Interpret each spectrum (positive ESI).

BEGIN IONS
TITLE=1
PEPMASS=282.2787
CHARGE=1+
95.0852 7 C7H11+
97.1009 12 C7H13+
111.1167 9 C8H15+
114.0912 9 C6H12NO+
128.1070 8 C7H14NO+
135.1169 9 C10H15+
149.1325 9 C11H17+
247.2421 30 C18H31+
265.2526 27 C18H33O+
282.2791 100 precursor
END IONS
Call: A weak lead: FA 18:1 amide, C18H35NO, [M+H]+. Estimated probability 0.61. Eluted at 1320 s.

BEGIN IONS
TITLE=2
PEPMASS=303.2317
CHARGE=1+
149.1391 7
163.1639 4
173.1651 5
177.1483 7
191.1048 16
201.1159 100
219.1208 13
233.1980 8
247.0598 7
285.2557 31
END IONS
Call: Tentative composition C20H31O2+. This scan alone may not settle the call. Some main peaks are unassigned, so the spectrum may be mixed. Eluted at 1322 s.

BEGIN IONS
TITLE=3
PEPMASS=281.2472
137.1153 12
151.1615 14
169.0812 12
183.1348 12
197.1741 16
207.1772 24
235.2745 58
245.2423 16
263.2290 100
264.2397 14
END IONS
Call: Ion formula C18H33O2+; adduct and structure open. This scan alone may not settle the call. Some main peaks are unassigned, so the spectrum may be mixed. Eluted at 1322 s.

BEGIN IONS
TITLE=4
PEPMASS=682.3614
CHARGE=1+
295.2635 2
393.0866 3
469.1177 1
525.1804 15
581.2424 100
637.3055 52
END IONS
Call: Neutral losses: C2H7N to 637.3055. Ranked ion formulas (unconfirmed): C31H56NO15+, score 0.41. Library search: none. Eluted at 1326 s.

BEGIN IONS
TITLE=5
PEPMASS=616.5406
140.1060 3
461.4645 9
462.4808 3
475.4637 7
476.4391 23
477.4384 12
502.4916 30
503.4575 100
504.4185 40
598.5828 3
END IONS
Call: Likely inorganic or metal-containing ion. This scan alone may not settle the call. Estimated probability 0.74. Eluted at 1339 s.

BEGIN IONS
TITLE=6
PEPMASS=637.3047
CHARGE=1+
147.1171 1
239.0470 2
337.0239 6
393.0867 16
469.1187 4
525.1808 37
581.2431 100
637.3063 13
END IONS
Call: Neutral losses: C4H8 to 581.2431. Ranked ion formulas (unconfirmed): C29H49O15+, score 0.61. Top candidate: [M+H]+ of C29H48O15. Under C29H49O15+: assigned ions: 581.2431 C25H41O15+, 525.1808 C21H33O15+, 469.1187 C17H25O15+, 393.0867 C11H21O15+, 337.0239 C7H13O15+. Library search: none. Eluted at 1349 s.

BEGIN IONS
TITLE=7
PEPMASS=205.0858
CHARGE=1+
107.0850 24 C8H11+
121.1008 41 C9H13+
135.0807 100 C9H11O+
135.1171 66
149.0603 38 C9H9O2+
149.0961 19 C10H13O+
149.1329 54
177.0921 21 C11H13O2+
177.1281 30
205.0872 55 precursor
END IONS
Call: Tentative composition C12H13O3+. Estimated probability 0.71. Eluted at 1350 s.

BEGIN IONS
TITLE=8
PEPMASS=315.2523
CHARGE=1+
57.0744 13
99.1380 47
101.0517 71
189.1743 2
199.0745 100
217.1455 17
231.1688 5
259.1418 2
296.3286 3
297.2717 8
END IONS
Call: Ion formula C18H35O4+; adduct and structure open. This scan alone may not settle the call. Some main peaks are unassigned, so the spectrum may be mixed. Eluted at 1353 s.

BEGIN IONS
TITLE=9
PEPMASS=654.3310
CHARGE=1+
283.8658 4
390.8452 4
393.0855 10 C15H23O8P2+
428.0312 5
522.0870 4
525.1780 22 C25H35O8P2+
581.2432 100 C29H43O8P2+
607.5344 4
637.3068 32 C33H51O8P2+
647.7217 4
END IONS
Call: Tentative composition C33H54NO8P2+. Estimated probability 0.58. Eluted at 1355 s.
Structure candidates for C33H50O8P2 [M+NH4]+, most likely first: CC(C)(C)c1ccc(OP2(=O)OCC3(CO2)COP(=O)(Oc2ccc(C(C)(C)C)cc2C(C)(C)C)OC3)c(C(C)(C)C)c1 0.33; none of these 0.67

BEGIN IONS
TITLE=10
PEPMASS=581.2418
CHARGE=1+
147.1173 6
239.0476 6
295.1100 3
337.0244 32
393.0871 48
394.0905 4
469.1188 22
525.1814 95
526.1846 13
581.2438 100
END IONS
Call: Neutral losses: C4H8 to 525.1814. Low-mass fragments fit 147.1173 C11H15+. Ranked ion formulas (unconfirmed): C23H42NaO15+, score 0.20. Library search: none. Eluted at 1362 s.

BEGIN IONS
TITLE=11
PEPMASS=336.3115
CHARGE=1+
95.0854 3
109.1011 4
112.0618 100
151.0158 3
163.0155 4
224.1874 53 C11H22N5+
227.0475 3
301.2893 3
319.2990 4
336.3122 58 precursor
END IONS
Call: [M+H]+ of C19H37N5; best candidate, uncertain: CC(C)(C)CC(C)(C)Nc1ncnc(NC(C)(C)CC(C)(C)C)n1. Estimated probability 0.53. Eluted at 1365 s.
Structure candidates for C19H37N5 [M+H]+, most likely first: CC(C)(C)CC(C)(C)Nc1ncnc(NC(C)(C)CC(C)(C)C)n1 0.53; 2-N,4-N-bis(2-ethylhexyl)-1,3,5-triazine-2,4-diamine, CCCCC(CC)CNc1ncnc(NCC(CC)CCCC)n1 0.06; CCC(C)(C)C(C)(C)Nc1ncnc(NC(C)(C)C(C)(C)CC)n1 0.04; none of these 0.37

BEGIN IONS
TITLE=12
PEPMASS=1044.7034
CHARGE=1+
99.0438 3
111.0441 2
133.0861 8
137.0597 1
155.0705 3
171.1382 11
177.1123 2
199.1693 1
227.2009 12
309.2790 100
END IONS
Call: Low-mass fragments fit 171.1382 C10H19O2+, 133.0861 C6H13O3+. No confident formula. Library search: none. Eluted at 1366 s.

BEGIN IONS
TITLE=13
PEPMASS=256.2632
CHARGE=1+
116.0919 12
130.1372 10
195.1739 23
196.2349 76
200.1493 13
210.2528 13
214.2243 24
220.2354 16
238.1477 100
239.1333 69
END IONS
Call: Tentative composition C16H34NO+. Some main peaks are unassigned, so the spectrum may be mixed. Eluted at 1369 s.

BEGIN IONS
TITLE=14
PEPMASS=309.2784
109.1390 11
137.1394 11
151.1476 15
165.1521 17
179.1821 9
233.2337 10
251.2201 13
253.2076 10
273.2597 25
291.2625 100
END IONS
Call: Ion C20H37O2+, likely [M+H]+ of C20H36O2; structure open. Some main peaks are unassigned, so the spectrum may be mixed. Eluted at 1371 s.

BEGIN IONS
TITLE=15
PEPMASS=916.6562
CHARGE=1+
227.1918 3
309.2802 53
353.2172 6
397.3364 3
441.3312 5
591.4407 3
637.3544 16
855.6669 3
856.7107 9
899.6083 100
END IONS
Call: Tentative composition C46H94NO16+. This scan alone may not settle the call. Some main peaks are unassigned, so the spectrum may be mixed. Eluted at 1373 s.

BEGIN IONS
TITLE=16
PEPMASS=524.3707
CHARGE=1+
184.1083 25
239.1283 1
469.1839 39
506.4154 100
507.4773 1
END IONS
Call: Tentative composition C26H55NO7P+. This scan alone may not settle the call. Some main peaks are unassigned, so the spectrum may be mixed. Eluted at 1385 s.

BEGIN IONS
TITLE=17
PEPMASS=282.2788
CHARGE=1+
95.0853 7 C7H11+
97.1009 12 C7H13+
111.1167 9 C8H15+
114.0912 9 C6H12NO+
128.1070 8 C7H14NO+
135.1169 10 C10H15+
149.1326 9 C11H17+
247.2422 31 C18H31+
265.2526 29 C18H33O+
282.2792 100 precursor
END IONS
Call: A weak lead: FA 18:1 amide, C18H35NO, [M+H]+. Estimated probability 0.53. Eluted at 1385 s.

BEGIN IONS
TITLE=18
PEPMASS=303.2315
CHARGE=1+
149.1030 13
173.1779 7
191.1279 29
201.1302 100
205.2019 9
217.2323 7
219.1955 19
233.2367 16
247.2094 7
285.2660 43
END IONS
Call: Ion formula C20H31O2+; adduct and structure open. This scan alone may not settle the call. Some main peaks are unassigned, so the spectrum may be mixed. Eluted at 1387 s.

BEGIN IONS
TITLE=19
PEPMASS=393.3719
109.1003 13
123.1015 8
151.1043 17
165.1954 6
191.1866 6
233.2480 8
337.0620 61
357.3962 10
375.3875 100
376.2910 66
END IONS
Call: Tentative composition C26H49O2+. This scan alone may not settle the call. Some main peaks are unassigned, so the spectrum may be mixed. Eluted at 1389 s.

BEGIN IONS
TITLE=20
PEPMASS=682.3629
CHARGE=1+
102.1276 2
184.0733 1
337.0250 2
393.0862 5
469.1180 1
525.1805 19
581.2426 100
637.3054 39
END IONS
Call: Neutral losses: C2H7N to 637.3054. Ranked ion formulas (unconfirmed): C31H56NO15+, score 0.65. Under C31H56NO15+: assigned ions: 637.3054 C29H49O15+, 581.2426 C25H41O15+, 525.1805 C21H33O15+, 393.0862 C11H21O15+. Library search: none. Eluted at 1392 s.

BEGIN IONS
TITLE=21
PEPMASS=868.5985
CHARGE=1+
99.0438 3
111.0440 3
125.0597 1
133.0861 6 C6H13O3+
155.0704 3
171.1381 21 C10H19O2+
199.1695 3
207.9983 1
227.2008 23 C14H27O2+
309.2788 100 C20H37O2+
END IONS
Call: Ion C44H86NO15+, likely [M+NH4]+ of C44H82O15; structure open. Estimated probability 0.74. Eluted at 1396 s.
Structure candidates for C44H82O15 [M+NH4]+, most likely first: CCCCCCCCC=CCCCCCCCC(=O)OCCOCCOCCOCCOCCOCCOCCOCCOCCOCCOC(=O)CCCCC(=O)O (in silico) 0.17; none of these 0.83

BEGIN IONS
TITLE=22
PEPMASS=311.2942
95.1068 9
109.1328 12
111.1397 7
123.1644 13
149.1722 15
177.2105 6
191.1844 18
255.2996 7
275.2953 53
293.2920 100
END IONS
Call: Tentative composition C20H39O2+. Some main peaks are unassigned, so the spectrum may be mixed. Eluted at 1405 s.

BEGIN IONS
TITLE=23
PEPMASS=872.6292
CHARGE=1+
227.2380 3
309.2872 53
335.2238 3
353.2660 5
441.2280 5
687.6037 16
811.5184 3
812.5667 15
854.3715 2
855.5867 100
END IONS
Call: Tentative composition C44H90NO15+. This scan alone may not settle the call. Eluted at 1409 s.

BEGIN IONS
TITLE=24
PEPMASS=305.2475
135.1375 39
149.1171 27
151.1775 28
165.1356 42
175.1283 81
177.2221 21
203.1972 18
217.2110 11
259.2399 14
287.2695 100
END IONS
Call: Tentative composition C20H33O2+. This scan alone may not settle the call. Some main peaks are unassigned, so the spectrum may be mixed. Eluted at 1411 s.

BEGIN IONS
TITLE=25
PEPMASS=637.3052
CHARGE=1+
147.1171 1
239.0471 1
295.1102 1
337.0239 6 C11H15O8P2+
393.0867 16 C15H23O8P2+
469.1182 4 C21H27O8P2+
525.1808 37 C25H35O8P2+
581.2430 100 C29H43O8P2+
637.3062 13 precursor
END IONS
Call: Tentative composition C33H51O8P2+. Another ion of the same compound would help confirm this. Estimated probability 0.64. Eluted at 1414 s.

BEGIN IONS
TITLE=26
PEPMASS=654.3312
111.9401 3
282.1534 3
379.3123 3
469.0880 7
470.0918 3
483.5583 3
525.1821 12 C25H35O8P2+
581.2424 100 C29H43O8P2+
588.4604 3
637.3060 70 C33H51O8P2+
END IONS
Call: Tentative composition C33H54NO8P2+. Estimated probability 0.58. Eluted at 1417 s.
Structure candidates for C33H50O8P2 [M+NH4]+, most likely first: CC(C)(C)c1ccc(OP2(=O)OCC3(CO2)COP(=O)(Oc2ccc(C(C)(C)C)cc2C(C)(C)C)OC3)c(C(C)(C)C)c1 0.33; none of these 0.67

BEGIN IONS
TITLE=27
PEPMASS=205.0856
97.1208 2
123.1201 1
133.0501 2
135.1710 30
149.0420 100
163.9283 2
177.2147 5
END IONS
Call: Tentative composition C12H13O3+. This scan alone may not settle the call. Some main peaks are unassigned, so the spectrum may be mixed. Eluted at 1419 s.

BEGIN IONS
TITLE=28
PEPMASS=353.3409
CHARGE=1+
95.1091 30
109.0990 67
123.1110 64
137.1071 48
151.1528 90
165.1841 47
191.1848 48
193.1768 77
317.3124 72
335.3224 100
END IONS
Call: Ion formula C23H45O2+; adduct and structure open. This scan alone may not settle the call. Some main peaks are unassigned, so the spectrum may be mixed. Eluted at 1421 s.

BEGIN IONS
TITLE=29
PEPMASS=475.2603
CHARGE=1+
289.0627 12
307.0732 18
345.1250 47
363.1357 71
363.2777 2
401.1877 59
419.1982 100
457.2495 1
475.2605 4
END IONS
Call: Neutral losses: C4H8 to 419.1982. Ranked ion formulas (unconfirmed): C27H40O5P+, score 0.58. Top candidate: [M+H]+ of C27H39O5P. Under C27H40O5P+: fragment formulas: 419.1982 C23H32O5P+, 401.1877 C23H30O4P+, 363.1357 C19H24O5P+, 345.1250 C19H22O4P+, 307.0732 C15H16O5P+, 289.0627 C15H14O4P+. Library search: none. Eluted at 1426 s.

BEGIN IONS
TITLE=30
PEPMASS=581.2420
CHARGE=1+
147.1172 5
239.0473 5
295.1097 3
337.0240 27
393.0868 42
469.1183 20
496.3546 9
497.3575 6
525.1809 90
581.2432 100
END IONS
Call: Neutral losses: C4H8 to 525.1809. Low-mass fragments fit 147.1172 C11H15+. Ranked ion formulas (unconfirmed): C23H42NaO15+, score 0.11. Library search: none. Eluted at 1427 s.

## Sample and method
Species: Homo sapiens
MS platform: LTQ Orbitrap Velos
This injection: method: lipidomics, positive mode, HSS T3 column, LTQ Orbitrap Velos; time: 48 h; extract: MPLEx chloroform phase (lipids); material: primary human microvascular endothelial cells; treatment: mock infection
Dataset: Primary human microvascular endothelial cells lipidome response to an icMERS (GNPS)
